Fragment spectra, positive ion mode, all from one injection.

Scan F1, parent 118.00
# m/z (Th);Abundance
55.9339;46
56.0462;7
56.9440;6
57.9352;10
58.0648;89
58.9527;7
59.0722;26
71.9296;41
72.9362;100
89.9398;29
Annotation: Reads as inorganic or metal-containing ion. It comes off at 2.5 min.

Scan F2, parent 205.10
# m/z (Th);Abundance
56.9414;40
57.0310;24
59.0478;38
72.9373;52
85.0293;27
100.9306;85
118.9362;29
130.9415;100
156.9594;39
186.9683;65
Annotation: Reads as inorganic or metal-containing ion. A better scan would help confirm this. It comes off at 2.5 min.

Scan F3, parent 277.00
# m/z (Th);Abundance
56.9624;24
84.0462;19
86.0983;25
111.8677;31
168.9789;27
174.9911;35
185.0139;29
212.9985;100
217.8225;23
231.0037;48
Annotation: Reads as inorganic or metal-containing ion. A better scan would help confirm this. It comes off at 2.5 min.

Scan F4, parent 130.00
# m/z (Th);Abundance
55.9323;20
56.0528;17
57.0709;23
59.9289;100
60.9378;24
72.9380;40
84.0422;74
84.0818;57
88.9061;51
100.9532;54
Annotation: Reads as inorganic or metal-containing ion. It comes off at 2.5 min.

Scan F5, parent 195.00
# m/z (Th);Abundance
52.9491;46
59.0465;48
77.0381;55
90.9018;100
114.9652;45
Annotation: Reads as inorganic or metal-containing ion. A better scan would help confirm this. It comes off at 2.5 min.

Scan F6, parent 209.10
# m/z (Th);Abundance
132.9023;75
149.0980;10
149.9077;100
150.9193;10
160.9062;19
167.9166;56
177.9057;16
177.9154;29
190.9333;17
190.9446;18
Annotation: Reads as inorganic or metal-containing ion. It comes off at 2.5 min.

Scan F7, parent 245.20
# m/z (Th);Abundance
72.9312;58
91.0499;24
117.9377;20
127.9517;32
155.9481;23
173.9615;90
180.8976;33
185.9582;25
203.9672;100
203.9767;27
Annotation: Reads as inorganic or metal-containing ion. A better scan would help confirm this. It comes off at 2.5 min.

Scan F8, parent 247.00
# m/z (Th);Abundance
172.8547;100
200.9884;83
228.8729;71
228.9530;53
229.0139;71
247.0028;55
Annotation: Reads as inorganic or metal-containing ion. A better scan would help confirm this. It comes off at 2.5 min.

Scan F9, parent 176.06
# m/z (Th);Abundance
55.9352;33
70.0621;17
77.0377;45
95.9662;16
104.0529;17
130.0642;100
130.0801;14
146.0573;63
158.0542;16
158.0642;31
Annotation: Reads as inorganic or metal-containing ion. A better scan would help confirm this. It comes off at 2.5 min.

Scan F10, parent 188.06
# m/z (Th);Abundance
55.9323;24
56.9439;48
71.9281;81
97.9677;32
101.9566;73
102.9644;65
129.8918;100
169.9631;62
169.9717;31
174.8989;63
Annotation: Reads as inorganic or metal-containing ion. A better scan would help confirm this. It comes off at 2.5 min.

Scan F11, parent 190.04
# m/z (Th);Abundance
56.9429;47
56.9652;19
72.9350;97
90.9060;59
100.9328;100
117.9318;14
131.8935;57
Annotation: Reads as inorganic or metal-containing ion. A better scan would help confirm this. It comes off at 2.5 min.

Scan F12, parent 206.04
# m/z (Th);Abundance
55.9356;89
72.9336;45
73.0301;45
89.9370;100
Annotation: Reads as inorganic or metal-containing ion. A better scan would help confirm this. It comes off at 2.5 min.

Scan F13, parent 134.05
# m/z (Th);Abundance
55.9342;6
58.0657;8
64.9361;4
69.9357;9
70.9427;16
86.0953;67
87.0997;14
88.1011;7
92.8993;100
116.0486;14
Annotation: Reads as inorganic or metal-containing ion. A better scan would help confirm this. It comes off at 2.5 min.

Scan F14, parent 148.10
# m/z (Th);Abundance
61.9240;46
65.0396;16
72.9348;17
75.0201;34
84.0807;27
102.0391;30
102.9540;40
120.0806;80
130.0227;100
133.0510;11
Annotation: Reads as inorganic or metal-containing ion. A better scan would help confirm this. It comes off at 2.5 min.

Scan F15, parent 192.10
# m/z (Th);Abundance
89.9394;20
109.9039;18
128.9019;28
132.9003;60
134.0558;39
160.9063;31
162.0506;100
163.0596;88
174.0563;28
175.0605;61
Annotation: Reads as inorganic or metal-containing ion. A better scan would help confirm this. It comes off at 2.5 min.

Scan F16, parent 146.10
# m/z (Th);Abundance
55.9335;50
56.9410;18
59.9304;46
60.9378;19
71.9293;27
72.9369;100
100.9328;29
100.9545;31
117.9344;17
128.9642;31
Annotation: Reads as inorganic or metal-containing ion. It comes off at 2.5 min.

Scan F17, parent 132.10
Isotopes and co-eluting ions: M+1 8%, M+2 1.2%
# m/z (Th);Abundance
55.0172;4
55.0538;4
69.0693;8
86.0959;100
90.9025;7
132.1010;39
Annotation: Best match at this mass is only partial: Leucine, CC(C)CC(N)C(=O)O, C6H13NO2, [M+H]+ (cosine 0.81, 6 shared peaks). Formula: undetermined. It comes off at 2.5 min.

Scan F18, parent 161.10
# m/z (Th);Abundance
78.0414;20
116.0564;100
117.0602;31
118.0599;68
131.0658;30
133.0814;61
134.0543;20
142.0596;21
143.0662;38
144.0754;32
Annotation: Reads as inorganic or metal-containing ion. A better scan would help confirm this. It comes off at 2.5 min.

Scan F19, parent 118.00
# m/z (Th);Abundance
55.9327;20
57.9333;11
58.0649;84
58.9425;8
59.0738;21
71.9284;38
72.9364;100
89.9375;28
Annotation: Reads as inorganic or metal-containing ion. It comes off at 2.5 min.

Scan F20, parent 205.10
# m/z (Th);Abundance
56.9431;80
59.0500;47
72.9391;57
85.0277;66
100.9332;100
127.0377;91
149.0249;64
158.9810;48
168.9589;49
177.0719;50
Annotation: Reads as inorganic or metal-containing ion. A better scan would help confirm this. It comes off at 2.5 min.

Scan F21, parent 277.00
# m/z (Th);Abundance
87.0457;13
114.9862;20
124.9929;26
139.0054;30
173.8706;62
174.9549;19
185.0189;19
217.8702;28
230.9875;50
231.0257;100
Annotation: Reads as inorganic or metal-containing ion. A better scan would help confirm this. It comes off at 2.5 min.

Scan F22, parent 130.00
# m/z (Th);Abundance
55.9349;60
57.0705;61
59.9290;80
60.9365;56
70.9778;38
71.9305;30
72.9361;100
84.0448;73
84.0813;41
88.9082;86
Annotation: Reads as inorganic or metal-containing ion. It comes off at 2.5 min.

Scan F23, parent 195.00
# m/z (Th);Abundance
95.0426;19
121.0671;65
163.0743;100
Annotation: Reads as inorganic or metal-containing ion. A better scan would help confirm this. It comes off at 2.5 min.

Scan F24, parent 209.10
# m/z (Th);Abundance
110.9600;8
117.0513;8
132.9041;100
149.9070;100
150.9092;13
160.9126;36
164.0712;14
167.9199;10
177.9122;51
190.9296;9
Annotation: Reads as inorganic or metal-containing ion. It comes off at 2.5 min.

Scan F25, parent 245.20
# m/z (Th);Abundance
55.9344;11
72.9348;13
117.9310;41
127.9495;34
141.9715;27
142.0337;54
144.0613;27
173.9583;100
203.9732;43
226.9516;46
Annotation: Reads as inorganic or metal-containing ion. A better scan would help confirm this. It comes off at 2.5 min.

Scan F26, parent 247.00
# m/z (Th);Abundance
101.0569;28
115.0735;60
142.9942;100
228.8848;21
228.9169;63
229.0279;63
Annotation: Reads as inorganic or metal-containing ion. A better scan would help confirm this. It comes off at 2.5 min.

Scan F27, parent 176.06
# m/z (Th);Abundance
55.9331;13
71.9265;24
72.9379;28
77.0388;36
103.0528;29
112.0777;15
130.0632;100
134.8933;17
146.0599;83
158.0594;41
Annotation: Reads as inorganic or metal-containing ion. A better scan would help confirm this. It comes off at 2.5 min.

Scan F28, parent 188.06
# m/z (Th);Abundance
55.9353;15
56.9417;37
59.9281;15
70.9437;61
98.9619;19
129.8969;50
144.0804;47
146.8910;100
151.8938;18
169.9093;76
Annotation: Reads as inorganic or metal-containing ion. A better scan would help confirm this. It comes off at 2.5 min.

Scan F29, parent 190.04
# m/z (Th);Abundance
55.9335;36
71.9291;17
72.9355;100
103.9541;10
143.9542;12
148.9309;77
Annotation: Reads as inorganic or metal-containing ion. A better scan would help confirm this. It comes off at 2.5 min.

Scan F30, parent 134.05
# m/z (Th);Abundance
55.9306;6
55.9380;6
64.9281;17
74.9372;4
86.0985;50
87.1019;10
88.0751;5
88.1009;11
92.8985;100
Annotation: Reads as inorganic or metal-containing ion. A better scan would help confirm this. The spectrum may be mixed. It comes off at 2.5 min.

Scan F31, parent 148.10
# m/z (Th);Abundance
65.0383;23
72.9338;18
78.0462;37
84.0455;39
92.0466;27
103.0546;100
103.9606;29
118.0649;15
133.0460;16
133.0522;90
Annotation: Reads as inorganic or metal-containing ion. A better scan would help confirm this. It comes off at 2.5 min.

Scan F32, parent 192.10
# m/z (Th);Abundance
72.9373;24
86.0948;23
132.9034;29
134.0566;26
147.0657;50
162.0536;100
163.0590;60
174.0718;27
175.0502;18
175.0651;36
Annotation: Reads as inorganic or metal-containing ion. A better scan would help confirm this. It comes off at 2.6 min.

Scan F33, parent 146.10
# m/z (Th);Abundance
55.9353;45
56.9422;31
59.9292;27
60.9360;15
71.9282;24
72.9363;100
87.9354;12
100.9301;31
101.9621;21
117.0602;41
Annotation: Reads as inorganic or metal-containing ion. It comes off at 2.6 min.

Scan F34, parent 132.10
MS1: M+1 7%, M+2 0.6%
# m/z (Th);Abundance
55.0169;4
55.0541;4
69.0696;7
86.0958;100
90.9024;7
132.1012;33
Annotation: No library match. Formula: undetermined. It comes off at 2.6 min.

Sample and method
Organism: Mus musculus
Instrument: ABI Sciex 5600 TripleTOF
Study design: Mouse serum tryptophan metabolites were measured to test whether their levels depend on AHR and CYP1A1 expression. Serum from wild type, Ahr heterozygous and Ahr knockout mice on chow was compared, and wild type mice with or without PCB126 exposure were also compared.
Material: serum
Treatment: untreated control
Genotype: wild type
Run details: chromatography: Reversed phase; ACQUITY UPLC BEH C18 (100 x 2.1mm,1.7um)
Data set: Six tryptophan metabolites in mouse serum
